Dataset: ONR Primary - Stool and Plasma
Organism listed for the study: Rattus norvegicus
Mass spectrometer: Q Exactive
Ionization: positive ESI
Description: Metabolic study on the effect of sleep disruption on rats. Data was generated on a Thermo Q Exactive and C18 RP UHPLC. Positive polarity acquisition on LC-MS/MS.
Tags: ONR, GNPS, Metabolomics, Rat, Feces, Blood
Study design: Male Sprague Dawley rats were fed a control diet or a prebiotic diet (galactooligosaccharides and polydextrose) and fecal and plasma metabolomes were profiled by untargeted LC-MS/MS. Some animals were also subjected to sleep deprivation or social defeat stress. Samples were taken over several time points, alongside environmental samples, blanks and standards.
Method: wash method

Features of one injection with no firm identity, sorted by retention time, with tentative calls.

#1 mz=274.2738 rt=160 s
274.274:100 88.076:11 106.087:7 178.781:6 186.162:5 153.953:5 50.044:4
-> Composition C16H36NO2+; not identified further. Confidence 0.97.
Candidates, with the chance of each: 0.30 Palmitic acid, CCCCCCCCCCCCCCCC(=O)O as [M+NH4]+; 0.05 Lauryldiethanolamine, CCCCCCCCCCCCN(CCO)CCO as [M+H]+; 0.65 not listed
Fragment ions: 88.076: C4H10NO+; 106.087: C4H12NO2+; 274.274: C16H36NO2+ precursor

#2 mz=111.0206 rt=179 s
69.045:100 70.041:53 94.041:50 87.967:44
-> Ion formula probably C2H8O3P+. This scan alone may not settle the call.

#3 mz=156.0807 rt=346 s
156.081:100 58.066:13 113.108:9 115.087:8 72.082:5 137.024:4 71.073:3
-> Ion formula probably C11H10N+.

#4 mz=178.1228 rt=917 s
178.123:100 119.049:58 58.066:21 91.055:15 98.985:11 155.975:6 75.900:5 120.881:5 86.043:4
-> Ion C11H16NO+, likely [M+H]+ of C11H15NO; structure open. This scan alone may not settle the call. Confidence 0.86.
Fragment ions: 58.066: C3H8N+; 91.055: C7H7+ loss of C4H9NO; 119.049: C8H7O+ loss of C3H9N; 178.123: C11H16NO+ precursor
